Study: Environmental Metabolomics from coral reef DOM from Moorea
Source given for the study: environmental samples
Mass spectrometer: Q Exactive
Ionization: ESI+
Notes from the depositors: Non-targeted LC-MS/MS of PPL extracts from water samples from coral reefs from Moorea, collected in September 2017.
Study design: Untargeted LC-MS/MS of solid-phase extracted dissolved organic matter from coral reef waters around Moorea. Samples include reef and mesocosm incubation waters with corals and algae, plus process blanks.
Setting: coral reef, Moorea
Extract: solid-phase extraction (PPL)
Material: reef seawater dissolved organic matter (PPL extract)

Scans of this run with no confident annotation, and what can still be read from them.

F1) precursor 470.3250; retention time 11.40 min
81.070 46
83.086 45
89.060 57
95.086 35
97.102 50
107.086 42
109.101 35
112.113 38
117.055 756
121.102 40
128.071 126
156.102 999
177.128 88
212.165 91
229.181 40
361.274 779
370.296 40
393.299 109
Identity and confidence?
By mass alone: 156.102 C8H14NO2+, 128.071 C6H10NO2+, 117.055 C5H9O3+, 97.102 C7H13+, 89.060 C4H9O2+.

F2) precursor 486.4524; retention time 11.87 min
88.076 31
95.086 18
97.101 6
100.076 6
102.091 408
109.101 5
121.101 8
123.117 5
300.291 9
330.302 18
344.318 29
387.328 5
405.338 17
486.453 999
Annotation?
By mass alone: 102.091 C5H12NO+, 88.076 C4H10NO+.

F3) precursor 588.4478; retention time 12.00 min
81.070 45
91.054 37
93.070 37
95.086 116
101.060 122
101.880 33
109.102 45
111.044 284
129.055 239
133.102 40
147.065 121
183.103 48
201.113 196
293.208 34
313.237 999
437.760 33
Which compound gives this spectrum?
By mass alone: 147.065 C6H11O4+, 129.055 C6H9O3+, 111.044 C6H7O2+, 101.060 C5H9O2+, 95.086 C7H11+.

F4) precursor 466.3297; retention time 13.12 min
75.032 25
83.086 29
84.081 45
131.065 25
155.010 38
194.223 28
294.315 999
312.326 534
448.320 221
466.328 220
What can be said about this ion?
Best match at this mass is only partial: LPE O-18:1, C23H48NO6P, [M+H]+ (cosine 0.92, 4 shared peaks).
